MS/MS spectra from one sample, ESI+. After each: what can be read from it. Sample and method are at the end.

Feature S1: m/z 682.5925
(239.2343, 0.018)|(265.2465, 0.037)|(268.2581, 0.016)|
(311.3090, 0.018)|(383.3145, 0.234) <C23H43O4+>|(409.3296, 0.315) <C25H45O4+>|
(521.4594, 0.022) <C33H61O4+>|(549.4835, 0.028)|(577.5173, 0.257) <C37H69O4+>|
(647.6053, 0.024)|(664.6508, 0.106)|(665.4498, 0.045)|
(665.4828, 0.026)|(682.6025, 1.000) <precursor>
Annotation: Likely formula C41H76O6 ([M+NH4]+, ion C41H80NO6+). This scan alone may not settle the call. (p = 0.77). Eluted at 535 s.

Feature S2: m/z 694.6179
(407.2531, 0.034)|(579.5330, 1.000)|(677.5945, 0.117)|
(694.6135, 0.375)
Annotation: Reads as inorganic or metal-containing ion. (p = 0.80). Eluted at 611 s.

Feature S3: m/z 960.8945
(88.1132, 0.015)|(100.1126, 0.010)|(102.1281, 0.121)|
(611.5539, 0.006)|(613.5392, 0.006) <C37H73O6+>|(673.5227, 0.006)|
(701.5558, 0.005)|(925.7975, 0.029)|(943.7981, 0.022)|
(960.8832, 1.000) <precursor>
Annotation: Best ion formula, uncertain: C61H118NO6+. (p = 0.83). Eluted at 641 s.

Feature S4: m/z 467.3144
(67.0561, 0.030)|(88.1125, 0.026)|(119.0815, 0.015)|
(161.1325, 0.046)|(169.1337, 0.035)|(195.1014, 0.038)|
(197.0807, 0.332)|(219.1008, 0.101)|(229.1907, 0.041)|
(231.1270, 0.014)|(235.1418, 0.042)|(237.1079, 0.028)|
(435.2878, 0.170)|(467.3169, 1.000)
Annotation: Mass differences fit CH4O to 435.2878. Small ions: 161.1325 C12H17+, 88.1125 C5H14N+. No formula scored well. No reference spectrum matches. Eluted at 603 s.

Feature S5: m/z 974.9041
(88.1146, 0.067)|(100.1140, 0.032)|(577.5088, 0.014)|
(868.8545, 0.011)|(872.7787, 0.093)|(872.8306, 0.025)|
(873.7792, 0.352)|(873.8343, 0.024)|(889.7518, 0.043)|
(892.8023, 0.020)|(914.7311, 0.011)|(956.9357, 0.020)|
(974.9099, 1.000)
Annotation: Best ion formula, uncertain: C62H120NO6+. This scan alone may not settle the call. Eluted at 656 s.

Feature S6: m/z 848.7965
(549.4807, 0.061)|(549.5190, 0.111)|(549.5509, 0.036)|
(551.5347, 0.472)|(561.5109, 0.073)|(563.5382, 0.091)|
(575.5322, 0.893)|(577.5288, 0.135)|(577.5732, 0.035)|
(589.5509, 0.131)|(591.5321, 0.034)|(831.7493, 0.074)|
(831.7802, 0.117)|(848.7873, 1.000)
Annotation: Best ion formula, uncertain: C54H104NO5+. The selected precursor is its M+2 isotope peak. Eluted at 654 s.

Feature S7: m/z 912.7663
(277.2150, 0.085) <C18H29O2+>|(551.5156, 0.045) <C39H67O+>|(599.5066, 0.233) <C39H67O4+>|
(601.5196, 0.212) <C39H69O4+>|(603.5240, 0.049)|(603.5487, 0.036)|
(613.4821, 0.474) <C39H65O5+>|(615.4996, 0.712) <C39H67O5+>|(617.5090, 0.062)|
(819.5320, 0.037)|(877.7197, 0.035)|(894.7120, 0.036)|
(895.7354, 1.000) <C57H99O7+ (loss of NH3)>|(895.7910, 0.055)
Annotation: Best ion formula, uncertain: C57H102NO7+. Eluted at 560 s.

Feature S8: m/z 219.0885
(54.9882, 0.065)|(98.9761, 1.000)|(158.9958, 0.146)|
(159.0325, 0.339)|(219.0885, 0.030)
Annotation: Reads as metal adduct ion. (p = 0.71). Eluted at 680 s.

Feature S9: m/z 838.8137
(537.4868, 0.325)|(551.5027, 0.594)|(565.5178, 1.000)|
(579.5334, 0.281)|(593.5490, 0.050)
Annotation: Best ion formula, uncertain: C53H108NO5+. Much of the strong signal is not assigned to this ion. Eluted at 642 s.

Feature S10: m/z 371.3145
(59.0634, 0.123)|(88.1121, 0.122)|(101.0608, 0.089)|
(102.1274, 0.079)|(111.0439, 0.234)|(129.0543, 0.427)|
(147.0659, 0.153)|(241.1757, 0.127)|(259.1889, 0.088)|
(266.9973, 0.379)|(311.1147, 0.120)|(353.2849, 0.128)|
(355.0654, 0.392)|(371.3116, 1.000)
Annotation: Small ions: 102.1274 C6H16N+, 88.1121 C5H14N+. No formula scored well. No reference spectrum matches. Eluted at 823 s.

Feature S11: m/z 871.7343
(179.1433, 0.016) <C12H19O+>|(277.2164, 0.058) <C18H29O2+>|(577.5206, 0.150) <C37H69O4+>|
(589.4817, 0.197) <C37H65O5+>|(591.4971, 0.011) <C37H67O5+>|(615.5002, 0.239) <C39H67O5+>|
(617.5175, 0.014) <C39H69O5+>|(871.7379, 1.000) <precursor>
Annotation: Best ion formula, uncertain: C55H99O7+. Eluted at 565 s.

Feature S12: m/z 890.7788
(279.2322, 0.020)|(545.4594, 0.029) <C35H61O4+>|(573.4945, 0.021)|
(575.5095, 0.064)|(577.5192, 0.280) <C37H69O4+>|(589.4838, 0.041) <C37H65O5+>|
(591.4968, 0.441) <C37H67O5+>|(603.5345, 0.032) <C39H71O4+>|(617.5129, 0.649) <C39H69O5+>|
(619.5217, 0.031)|(855.7380, 0.026) <C55H99O6+ (loss of H2O + NH3)>|(873.7518, 0.641) <C55H101O7+ (loss of NH3)>|
(890.7766, 1.000) <precursor>
Annotation: Best ion formula, uncertain: C55H104NO7+. Eluted at 579 s.

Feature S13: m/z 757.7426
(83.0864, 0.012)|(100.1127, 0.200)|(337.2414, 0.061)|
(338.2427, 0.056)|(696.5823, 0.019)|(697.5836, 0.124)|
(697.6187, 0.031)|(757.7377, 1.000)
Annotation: Small ions: 100.1127 C6H14N+, 83.0864 C6H11+. No formula scored well. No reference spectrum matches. Eluted at 558 s.

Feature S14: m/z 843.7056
(277.2158, 0.081) <C18H29O2+>|(549.4844, 0.101) <C35H65O4+>|(561.4524, 0.052) <C35H61O5+>|
(563.4579, 0.015)|(577.5248, 0.011)|(587.4651, 0.146) <C37H63O5+>|
(589.4796, 0.120) <C37H65O5+>|(589.5215, 0.011) <C38H69O4+>|(615.4977, 0.055) <C39H67O5+>|
(685.4729, 0.015)|(687.4777, 0.019)|(698.5172, 0.012)|
(797.5787, 0.013)|(843.7018, 1.000) <precursor>
Annotation: Best ion formula, uncertain: C53H95O7+. Another ion of the same compound would help confirm this. (p = 0.57). Eluted at 551 s.

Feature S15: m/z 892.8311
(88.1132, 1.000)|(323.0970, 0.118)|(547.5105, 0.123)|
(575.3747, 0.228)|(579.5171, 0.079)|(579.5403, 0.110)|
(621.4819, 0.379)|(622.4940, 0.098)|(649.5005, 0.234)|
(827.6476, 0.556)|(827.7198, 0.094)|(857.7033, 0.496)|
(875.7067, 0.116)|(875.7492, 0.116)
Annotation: Best ion formula, uncertain: C56H110NO6+. This scan alone may not settle the call. Eluted at 625 s.

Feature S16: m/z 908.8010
(337.2729, 0.031)|(339.2899, 0.066) <C21H39O3+>|(623.5008, 0.667) <C41H67O4+>|
(625.5161, 0.813) <C41H69O4+>|(627.5331, 0.043) <C41H71O4+>|(651.5321, 1.000) <C43H71O4+>|
(891.7708, 0.059)
Annotation: Best ion formula, uncertain: C59H106NO5+. Another ion of the same compound would help confirm this. (p = 0.63). Eluted at 645 s.

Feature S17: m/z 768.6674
(184.0725, 0.012)|(467.3735, 0.355) <C28H51O5+>|(495.4038, 0.304) <C30H55O5+>|
(579.5314, 0.287) <C37H71O4+>|(627.5364, 0.058)|(768.6671, 1.000) <precursor>
Annotation: Best ion formula, uncertain: C46H90NO7+. Eluted at 532 s.

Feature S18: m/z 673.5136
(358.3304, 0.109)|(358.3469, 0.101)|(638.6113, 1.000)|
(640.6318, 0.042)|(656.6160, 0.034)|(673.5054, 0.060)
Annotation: Reads as inorganic or metal-containing ion. (p = 0.80). Eluted at 557 s.

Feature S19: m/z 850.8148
(537.5173, 0.039)|(549.5218, 0.045) <C36H69O3+>|(551.5349, 0.350)|
(563.5187, 0.055)|(563.5472, 0.056)|(565.5555, 0.071) <C37H73O3+>|
(577.5517, 1.000) <C38H73O3+>|(579.5881, 0.032)|(591.5689, 0.093) <C39H75O3+>|
(799.6246, 0.055)|(815.6539, 0.066)|(833.7729, 0.047)|
(833.8097, 0.078)|(850.8033, 0.606)
Annotation: Best ion formula, uncertain: C54H108NO5+. Eluted at 667 s.

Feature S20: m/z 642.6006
(341.3049, 0.177) <C21H41O3+>|(607.5640, 1.000) <C39H75O4+ (loss of H2O + NH3)>|(642.6017, 0.113) <precursor>
Annotation: Best ion formula, uncertain: C39H80NO5+. Eluted at 534 s.

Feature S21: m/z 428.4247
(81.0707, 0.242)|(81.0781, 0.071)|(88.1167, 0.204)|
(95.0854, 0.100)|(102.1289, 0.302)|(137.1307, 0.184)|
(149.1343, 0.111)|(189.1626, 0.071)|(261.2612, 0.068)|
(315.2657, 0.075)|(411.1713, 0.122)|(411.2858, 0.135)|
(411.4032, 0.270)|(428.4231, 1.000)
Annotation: Best ion formula, uncertain: C30H54N+. This scan alone may not settle the call. Eluted at 517 s.

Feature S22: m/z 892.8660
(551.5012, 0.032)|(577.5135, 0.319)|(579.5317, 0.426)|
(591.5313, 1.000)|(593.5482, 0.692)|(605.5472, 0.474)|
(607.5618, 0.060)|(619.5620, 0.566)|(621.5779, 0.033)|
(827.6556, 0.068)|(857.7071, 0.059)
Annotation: No formula scored well. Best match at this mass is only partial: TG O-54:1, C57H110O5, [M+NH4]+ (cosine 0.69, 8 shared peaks). Eluted at 658 s.

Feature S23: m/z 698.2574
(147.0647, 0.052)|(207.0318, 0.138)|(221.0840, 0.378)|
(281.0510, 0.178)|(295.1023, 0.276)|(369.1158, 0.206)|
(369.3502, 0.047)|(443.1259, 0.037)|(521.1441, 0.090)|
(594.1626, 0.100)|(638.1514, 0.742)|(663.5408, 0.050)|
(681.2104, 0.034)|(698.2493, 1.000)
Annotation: Reads as siloxane background ion. This scan alone may not settle the call. (p = 0.88). Eluted at 525 s.

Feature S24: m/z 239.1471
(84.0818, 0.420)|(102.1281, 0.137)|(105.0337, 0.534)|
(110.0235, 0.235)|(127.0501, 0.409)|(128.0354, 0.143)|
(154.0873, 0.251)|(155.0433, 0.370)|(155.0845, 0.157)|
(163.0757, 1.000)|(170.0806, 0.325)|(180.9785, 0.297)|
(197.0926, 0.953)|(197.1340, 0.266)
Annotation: Small ions: 102.1281 C6H16N+. No formula scored well. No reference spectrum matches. Eluted at 754 s.

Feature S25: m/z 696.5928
(199.0716, 0.156)|(241.0854, 0.324) <C15H13O3+>|(255.1395, 0.108)|
(297.1477, 0.332) <C19H21O3+>|(353.2073, 0.258)|(511.3796, 0.150) <C33H51O4+>|
(567.4432, 0.364) <C37H59O4+>|(581.5214, 0.084)|(581.5421, 0.248)|
(623.5010, 1.000) <C41H67O4+ (loss of C4H11N)>|(679.5646, 0.320) <C45H75O4+ (loss of NH3)>|(679.6304, 0.031)|
(696.5889, 0.662) <precursor>
Annotation: Best ion formula, uncertain: C45H78NO4+. (p = 0.77). Eluted at 581 s.

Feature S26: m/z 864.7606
(547.4721, 0.053) <C35H63O4+>|(549.4865, 0.123) <C35H65O4+>|(551.4979, 0.095)|
(563.4631, 0.042) <C35H63O5+>|(565.4800, 0.061) <C35H65O5+>|(573.4874, 0.068)|
(575.5040, 0.033) <C37H67O4+>|(577.5163, 0.115) <C37H69O4+>|(591.4955, 0.361) <C37H67O5+>|
(603.5304, 0.073) <C39H71O4+>|(619.5315, 0.035) <C39H71O5+>|(829.7252, 0.041) <C53H97O6+ (loss of H2O + NH3)>|
(847.7363, 0.154) <C53H99O7+ (loss of NH3)>|(864.7615, 1.000) <precursor>
Annotation: Best ion formula, uncertain: C53H102NO7+. Eluted at 578 s.

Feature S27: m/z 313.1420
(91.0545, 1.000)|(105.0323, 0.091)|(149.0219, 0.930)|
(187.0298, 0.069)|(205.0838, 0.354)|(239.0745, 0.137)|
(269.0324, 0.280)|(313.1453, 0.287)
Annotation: Small ions: 91.0545 C7H7+. Possible markers: 91.0545 (benzyl or tropylium). Tentative formulas, best first: C14H22ClN4O2+ (score 0.08, explains 71%). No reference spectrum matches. Eluted at 674 s.

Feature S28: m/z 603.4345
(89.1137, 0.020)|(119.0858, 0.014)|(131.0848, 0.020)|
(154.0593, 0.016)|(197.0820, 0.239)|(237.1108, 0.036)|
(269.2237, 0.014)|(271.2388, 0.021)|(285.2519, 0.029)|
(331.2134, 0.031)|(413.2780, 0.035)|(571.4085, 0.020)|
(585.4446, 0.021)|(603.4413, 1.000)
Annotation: Small ions: 131.0848 C10H11+, 119.0858 C9H11+. No formula scored well. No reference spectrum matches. Eluted at 603 s.

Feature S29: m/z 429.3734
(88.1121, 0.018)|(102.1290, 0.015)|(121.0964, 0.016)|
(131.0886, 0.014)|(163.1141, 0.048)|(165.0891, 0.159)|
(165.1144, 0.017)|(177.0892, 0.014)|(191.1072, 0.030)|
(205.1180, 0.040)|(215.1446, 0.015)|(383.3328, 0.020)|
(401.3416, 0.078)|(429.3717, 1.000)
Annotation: Ion formula C29H49O2+; adduct and structure open. This scan alone may not settle the call. Eluted at 527 s.

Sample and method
Species: Homo sapiens
Material: plasma
Title: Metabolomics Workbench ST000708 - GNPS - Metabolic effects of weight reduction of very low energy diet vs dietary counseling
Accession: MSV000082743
